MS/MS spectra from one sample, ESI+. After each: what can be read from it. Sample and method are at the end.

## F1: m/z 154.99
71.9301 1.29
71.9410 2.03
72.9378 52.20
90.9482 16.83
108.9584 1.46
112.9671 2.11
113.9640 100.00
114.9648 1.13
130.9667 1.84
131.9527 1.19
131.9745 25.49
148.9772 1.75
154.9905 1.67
Likely inorganic or metal-containing ion. (p = 0.80). Elutes at 307 s.

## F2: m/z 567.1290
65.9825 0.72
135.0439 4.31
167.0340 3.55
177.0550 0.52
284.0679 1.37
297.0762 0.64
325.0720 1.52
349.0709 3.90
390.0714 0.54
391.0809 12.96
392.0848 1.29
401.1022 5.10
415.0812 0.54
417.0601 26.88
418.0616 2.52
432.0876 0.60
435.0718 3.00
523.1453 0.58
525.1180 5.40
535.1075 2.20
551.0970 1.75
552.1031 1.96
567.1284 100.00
Not annotated. Elutes at 310 s.

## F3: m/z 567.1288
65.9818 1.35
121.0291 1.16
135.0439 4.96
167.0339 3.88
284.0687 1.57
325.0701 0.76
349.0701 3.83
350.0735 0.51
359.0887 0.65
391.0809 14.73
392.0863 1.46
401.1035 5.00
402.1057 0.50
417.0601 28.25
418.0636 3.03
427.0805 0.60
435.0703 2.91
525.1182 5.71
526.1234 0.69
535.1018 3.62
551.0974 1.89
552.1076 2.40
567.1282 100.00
Unknown. Elutes at 314 s.

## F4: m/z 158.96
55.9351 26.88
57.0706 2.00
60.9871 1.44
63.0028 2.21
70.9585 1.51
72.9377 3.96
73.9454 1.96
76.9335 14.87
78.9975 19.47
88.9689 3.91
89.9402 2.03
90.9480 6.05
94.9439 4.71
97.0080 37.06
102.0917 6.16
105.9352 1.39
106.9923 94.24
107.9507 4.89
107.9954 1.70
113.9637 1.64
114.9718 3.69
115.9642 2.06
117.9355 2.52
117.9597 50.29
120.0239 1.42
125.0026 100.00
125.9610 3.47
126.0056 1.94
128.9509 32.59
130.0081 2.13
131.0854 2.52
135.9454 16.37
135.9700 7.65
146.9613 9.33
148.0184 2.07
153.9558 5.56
Likely calcium adduct ion: CaC4H2NO2Na+. (p = 0.69). Elutes at 307 s.

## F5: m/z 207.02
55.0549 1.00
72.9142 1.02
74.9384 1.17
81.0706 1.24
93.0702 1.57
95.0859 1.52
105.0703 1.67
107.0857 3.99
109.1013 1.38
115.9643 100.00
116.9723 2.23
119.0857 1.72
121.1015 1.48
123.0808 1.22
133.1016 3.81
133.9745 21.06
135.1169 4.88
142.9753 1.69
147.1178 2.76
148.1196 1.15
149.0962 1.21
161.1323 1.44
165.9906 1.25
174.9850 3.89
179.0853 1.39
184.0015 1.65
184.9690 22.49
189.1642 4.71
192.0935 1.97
Likely inorganic or metal-containing ion. A better scan would help confirm this. (p = 0.78). Elutes at 311 s.

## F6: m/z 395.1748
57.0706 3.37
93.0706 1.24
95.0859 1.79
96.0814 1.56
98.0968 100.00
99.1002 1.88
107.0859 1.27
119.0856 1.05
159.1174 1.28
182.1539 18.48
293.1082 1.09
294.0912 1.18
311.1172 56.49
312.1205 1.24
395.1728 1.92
Low-mass fragments fit 98.0968 C6H12N+. Elutes at 308 s.

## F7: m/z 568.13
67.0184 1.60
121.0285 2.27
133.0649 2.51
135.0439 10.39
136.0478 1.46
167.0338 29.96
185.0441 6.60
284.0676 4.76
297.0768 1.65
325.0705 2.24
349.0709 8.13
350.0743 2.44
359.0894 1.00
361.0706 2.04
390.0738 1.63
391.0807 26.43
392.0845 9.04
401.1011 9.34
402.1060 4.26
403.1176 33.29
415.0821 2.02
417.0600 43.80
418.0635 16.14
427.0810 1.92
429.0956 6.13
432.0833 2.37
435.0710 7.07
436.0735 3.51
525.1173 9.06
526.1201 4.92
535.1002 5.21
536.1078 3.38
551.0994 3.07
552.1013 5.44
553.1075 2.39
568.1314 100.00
C32H23O10+; most likely C32H22O10 as [M+H]+. No structure assigned. What was isolated is the M+1 isotope of that ion. (p = 0.75). Elutes at 311 s.

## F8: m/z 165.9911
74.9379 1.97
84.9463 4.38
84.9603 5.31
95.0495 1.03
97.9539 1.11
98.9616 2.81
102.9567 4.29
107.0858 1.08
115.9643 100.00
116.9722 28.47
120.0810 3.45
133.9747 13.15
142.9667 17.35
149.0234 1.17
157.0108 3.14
Likely inorganic or metal-containing ion. (p = 0.80). Elutes at 308 s.

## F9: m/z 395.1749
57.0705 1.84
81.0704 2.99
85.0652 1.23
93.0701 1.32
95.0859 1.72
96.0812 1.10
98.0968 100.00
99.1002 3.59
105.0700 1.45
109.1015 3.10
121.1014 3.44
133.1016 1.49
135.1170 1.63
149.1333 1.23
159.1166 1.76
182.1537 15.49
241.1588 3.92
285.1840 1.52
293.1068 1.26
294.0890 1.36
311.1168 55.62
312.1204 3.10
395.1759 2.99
Low-mass fragments fit 98.0968 C6H12N+. Elutes at 311 s.

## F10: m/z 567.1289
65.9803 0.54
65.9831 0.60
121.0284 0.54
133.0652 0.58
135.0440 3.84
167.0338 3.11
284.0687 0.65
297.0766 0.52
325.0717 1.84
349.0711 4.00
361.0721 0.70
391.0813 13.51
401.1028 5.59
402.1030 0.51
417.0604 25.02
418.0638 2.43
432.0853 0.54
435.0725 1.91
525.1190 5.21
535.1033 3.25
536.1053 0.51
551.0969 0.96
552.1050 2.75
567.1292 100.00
Unassigned. Elutes at 307 s.

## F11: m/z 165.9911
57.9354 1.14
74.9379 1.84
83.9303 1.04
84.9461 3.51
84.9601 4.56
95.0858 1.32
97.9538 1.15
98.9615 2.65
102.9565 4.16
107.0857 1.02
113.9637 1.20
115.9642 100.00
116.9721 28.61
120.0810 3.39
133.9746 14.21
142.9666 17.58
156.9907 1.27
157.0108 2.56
Likely inorganic or metal-containing ion. (p = 0.80). Elutes at 312 s.

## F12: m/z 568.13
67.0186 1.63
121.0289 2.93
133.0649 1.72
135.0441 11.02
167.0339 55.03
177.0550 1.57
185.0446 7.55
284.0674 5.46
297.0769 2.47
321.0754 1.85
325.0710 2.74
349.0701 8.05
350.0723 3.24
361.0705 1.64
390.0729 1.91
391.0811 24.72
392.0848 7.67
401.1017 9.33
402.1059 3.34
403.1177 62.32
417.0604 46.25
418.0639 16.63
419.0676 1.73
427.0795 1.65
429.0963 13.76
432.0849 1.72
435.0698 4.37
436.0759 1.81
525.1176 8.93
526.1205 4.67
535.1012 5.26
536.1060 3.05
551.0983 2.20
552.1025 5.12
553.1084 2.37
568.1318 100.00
Best ion formula, uncertain: C32H23O10+. What was isolated is the M+1 isotope of that ion. (p = 0.70). Elutes at 307 s.

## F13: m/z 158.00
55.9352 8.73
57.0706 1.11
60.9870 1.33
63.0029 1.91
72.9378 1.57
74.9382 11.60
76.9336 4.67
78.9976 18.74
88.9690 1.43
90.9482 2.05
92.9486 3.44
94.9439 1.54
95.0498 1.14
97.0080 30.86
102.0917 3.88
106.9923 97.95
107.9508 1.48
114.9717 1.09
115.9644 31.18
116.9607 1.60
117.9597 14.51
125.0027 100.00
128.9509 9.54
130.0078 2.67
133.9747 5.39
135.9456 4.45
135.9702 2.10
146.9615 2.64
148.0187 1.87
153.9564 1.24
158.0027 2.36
Likely inorganic or metal-containing ion. A better scan would help confirm this. (p = 0.78). Elutes at 306 s.

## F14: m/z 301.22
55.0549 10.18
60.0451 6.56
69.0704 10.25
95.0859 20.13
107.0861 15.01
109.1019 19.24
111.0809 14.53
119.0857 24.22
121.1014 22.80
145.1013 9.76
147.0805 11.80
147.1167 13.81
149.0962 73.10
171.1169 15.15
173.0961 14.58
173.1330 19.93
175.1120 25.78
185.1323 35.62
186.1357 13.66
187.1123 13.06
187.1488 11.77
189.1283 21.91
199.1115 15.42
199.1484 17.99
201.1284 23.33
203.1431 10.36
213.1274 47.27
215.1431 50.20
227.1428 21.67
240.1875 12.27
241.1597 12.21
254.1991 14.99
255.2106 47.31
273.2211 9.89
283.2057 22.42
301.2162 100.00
Low-mass fragments fit 111.0809 C7H11O+, 109.1019 C8H13+, 95.0859 C7H11+, 69.0704 C5H9+. Elutes at 305 s.

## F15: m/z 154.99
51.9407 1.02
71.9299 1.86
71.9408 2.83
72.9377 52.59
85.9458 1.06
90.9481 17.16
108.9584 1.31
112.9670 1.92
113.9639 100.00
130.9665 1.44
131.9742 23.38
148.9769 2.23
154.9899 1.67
Likely inorganic or metal-containing ion. (p = 0.80). Elutes at 310 s.

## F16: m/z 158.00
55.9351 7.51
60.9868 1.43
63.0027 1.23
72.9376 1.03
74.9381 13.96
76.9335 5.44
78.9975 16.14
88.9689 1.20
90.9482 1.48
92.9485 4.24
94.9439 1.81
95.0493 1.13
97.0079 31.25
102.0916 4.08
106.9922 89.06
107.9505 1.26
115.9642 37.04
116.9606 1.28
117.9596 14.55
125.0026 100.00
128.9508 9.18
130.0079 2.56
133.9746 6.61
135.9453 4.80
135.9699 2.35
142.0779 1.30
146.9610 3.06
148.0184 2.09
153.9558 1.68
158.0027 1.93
Likely inorganic or metal-containing ion. A better scan would help confirm this. (p = 0.78). Elutes at 309 s.

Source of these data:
Source: Euphorbiaceae
Mass spectrometer: Q-Exactive Plus
Preparation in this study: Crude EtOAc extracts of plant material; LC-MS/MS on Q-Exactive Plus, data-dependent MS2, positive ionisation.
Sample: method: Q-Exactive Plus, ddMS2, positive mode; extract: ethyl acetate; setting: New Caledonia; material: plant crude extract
Data set: New Caledonian Euphorbiaceae part2
